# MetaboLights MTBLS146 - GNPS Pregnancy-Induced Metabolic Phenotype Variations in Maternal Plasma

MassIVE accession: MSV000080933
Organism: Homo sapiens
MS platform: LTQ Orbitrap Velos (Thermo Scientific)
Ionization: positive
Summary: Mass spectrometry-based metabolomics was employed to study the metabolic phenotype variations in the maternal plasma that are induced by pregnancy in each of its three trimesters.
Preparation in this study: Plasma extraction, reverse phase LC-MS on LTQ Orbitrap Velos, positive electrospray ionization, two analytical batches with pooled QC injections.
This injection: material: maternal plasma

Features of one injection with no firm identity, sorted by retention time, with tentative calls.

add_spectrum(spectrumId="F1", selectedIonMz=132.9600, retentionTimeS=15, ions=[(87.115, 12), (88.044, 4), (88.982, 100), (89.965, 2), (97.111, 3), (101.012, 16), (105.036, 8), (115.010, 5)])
Reads as inorganic or metal-containing ion. A better scan would help confirm this.

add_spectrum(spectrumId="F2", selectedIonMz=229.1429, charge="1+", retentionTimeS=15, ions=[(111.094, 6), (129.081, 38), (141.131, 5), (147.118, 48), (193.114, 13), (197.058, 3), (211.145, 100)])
Best ion formula, uncertain: C12H21O4+. A better scan would help confirm this. Some main peaks are unassigned, so the spectrum may be mixed.

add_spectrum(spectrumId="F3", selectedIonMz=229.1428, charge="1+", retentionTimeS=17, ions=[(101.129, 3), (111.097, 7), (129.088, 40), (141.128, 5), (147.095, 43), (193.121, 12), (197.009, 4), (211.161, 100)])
Mass differences fit 2 H2O to 193.121. Best ion formula, uncertain: C12H21O4+. A better scan would help confirm this. Some main peaks are unassigned, so the spectrum may be mixed.

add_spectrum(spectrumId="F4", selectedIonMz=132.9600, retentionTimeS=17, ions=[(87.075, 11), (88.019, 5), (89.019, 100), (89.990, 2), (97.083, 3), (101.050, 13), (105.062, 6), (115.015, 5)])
Reads as inorganic or metal-containing ion. A better scan would help confirm this.

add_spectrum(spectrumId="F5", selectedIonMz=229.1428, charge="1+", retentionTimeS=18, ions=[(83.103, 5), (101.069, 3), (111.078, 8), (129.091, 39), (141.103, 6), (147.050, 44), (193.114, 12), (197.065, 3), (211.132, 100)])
Mass differences fit H2O to 211.132. Ion formula C12H21O4+; adduct and structure open. A better scan would help confirm this.

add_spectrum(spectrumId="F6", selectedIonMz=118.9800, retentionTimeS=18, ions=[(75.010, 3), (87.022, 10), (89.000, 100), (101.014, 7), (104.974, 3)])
Reads as inorganic or metal-containing ion. A better scan would help confirm this.

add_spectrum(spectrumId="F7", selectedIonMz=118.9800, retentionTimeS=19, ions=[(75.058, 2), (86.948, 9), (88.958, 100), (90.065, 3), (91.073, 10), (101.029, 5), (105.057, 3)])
Reads as inorganic or metal-containing ion.

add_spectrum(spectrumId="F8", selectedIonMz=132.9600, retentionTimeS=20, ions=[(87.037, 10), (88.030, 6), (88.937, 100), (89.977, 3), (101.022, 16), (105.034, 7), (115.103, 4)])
Reads as inorganic or metal-containing ion. A better scan would help confirm this.

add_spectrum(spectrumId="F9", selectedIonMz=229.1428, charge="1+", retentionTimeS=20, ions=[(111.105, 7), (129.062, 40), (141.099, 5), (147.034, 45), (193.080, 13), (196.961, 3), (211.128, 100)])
Best ion formula, uncertain: C12H21O4+. A better scan would help confirm this. Some main peaks are unassigned, so the spectrum may be mixed.

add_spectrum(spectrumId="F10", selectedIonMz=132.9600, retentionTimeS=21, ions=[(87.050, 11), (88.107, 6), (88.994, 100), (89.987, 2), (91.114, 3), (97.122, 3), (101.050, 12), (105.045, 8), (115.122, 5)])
Reads as inorganic or metal-containing ion. A better scan would help confirm this.

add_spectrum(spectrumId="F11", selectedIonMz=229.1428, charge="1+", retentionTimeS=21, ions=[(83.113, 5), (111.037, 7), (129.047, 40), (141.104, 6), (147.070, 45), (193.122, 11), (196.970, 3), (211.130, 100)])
Mass differences fit 2 H2O to 193.122. Ion formula C12H21O4+; adduct and structure open. A better scan would help confirm this.

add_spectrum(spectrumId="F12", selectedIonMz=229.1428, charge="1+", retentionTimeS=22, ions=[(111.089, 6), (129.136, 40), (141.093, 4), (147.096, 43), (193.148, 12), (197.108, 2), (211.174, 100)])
Best ion formula, uncertain: C12H21O4+. A better scan would help confirm this. Some main peaks are unassigned, so the spectrum may be mixed.

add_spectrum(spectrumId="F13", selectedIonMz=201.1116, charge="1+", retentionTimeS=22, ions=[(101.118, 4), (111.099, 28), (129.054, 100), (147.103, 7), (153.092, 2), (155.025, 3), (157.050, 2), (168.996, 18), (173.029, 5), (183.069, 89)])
Best ion formula, uncertain: C10H17O4+. A better scan would help confirm this. Some main peaks are unassigned, so the spectrum may be mixed.

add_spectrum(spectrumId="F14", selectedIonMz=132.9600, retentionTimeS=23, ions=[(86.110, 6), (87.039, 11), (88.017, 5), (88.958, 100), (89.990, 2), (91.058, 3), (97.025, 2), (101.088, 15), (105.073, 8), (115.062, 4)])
Reads as inorganic or metal-containing ion. A better scan would help confirm this.

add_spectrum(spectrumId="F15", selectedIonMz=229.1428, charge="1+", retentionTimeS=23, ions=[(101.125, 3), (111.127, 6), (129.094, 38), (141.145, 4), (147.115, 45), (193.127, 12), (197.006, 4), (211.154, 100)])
Best ion formula, uncertain: C12H21O4+. Some main peaks are unassigned, so the spectrum may be mixed.

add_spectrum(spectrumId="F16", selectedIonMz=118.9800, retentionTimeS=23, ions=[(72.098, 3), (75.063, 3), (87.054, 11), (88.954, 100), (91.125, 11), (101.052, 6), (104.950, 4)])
Reads as inorganic or metal-containing ion. A better scan would help confirm this.

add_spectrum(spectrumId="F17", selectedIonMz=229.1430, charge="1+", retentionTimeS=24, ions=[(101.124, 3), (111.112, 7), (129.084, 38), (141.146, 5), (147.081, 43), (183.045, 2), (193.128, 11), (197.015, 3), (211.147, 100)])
Best ion formula, uncertain: C12H21O4+. A better scan would help confirm this. Some main peaks are unassigned, so the spectrum may be mixed.

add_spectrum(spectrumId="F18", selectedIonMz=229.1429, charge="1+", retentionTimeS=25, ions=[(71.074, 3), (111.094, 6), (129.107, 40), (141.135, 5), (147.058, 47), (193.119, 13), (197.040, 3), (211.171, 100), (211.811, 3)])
Ion formula C12H21O4+; adduct and structure open. A better scan would help confirm this. Some main peaks are unassigned, so the spectrum may be mixed.

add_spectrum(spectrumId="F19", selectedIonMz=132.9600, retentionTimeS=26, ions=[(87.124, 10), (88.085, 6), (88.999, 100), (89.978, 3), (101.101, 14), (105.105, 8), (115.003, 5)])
Reads as inorganic or metal-containing ion. A better scan would help confirm this.

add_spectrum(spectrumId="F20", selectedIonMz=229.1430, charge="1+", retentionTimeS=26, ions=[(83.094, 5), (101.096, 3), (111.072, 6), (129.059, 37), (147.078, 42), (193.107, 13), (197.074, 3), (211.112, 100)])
Best ion formula, uncertain: C12H21O4+. A better scan would help confirm this. Some main peaks are unassigned, so the spectrum may be mixed.

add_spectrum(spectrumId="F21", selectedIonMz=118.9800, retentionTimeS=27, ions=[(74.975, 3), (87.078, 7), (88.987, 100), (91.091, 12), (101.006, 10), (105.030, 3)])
Reads as inorganic or metal-containing ion. A better scan would help confirm this.

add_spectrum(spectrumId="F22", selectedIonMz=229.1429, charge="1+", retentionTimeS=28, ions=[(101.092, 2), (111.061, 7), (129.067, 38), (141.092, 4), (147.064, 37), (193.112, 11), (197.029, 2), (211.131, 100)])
Mass differences fit H2O to 211.131. Best ion formula, uncertain: C12H21O4+. A better scan would help confirm this.

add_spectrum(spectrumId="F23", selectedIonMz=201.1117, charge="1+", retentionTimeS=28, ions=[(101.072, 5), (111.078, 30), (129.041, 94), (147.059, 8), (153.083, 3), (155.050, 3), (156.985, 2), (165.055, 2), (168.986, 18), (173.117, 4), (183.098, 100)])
Best ion formula, uncertain: C10H17O4+. A better scan would help confirm this. Some main peaks are unassigned, so the spectrum may be mixed.

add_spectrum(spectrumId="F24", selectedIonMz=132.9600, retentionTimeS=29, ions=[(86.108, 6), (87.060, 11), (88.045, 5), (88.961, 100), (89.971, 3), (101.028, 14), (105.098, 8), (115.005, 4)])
Reads as inorganic or metal-containing ion. A better scan would help confirm this.

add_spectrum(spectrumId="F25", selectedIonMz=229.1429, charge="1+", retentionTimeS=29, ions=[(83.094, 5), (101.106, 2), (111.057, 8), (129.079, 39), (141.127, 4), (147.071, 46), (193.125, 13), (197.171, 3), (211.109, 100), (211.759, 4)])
Ion formula C12H21O4+; adduct and structure open. A better scan would help confirm this. Some main peaks are unassigned, so the spectrum may be mixed.

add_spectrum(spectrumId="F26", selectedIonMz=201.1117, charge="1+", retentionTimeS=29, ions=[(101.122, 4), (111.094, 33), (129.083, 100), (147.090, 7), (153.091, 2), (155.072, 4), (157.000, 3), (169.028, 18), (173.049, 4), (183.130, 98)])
Best ion formula, uncertain: C10H17O4+. A better scan would help confirm this. Some main peaks are unassigned, so the spectrum may be mixed.

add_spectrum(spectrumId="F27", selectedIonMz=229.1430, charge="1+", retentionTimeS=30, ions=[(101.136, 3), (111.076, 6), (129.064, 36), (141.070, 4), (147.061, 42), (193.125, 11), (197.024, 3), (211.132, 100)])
Mass differences fit H2O to 211.132. Best ion formula, uncertain: C12H21O4+. A better scan would help confirm this.

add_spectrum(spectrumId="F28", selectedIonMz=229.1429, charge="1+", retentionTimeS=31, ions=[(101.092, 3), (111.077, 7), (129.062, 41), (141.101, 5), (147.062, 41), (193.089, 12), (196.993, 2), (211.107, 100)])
Ion formula C12H21O4+; adduct and structure open. A better scan would help confirm this. Some main peaks are unassigned, so the spectrum may be mixed.

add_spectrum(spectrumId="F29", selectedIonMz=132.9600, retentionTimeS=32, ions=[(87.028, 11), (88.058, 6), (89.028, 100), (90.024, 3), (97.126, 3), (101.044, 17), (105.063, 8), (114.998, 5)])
Reads as inorganic or metal-containing ion. A better scan would help confirm this.
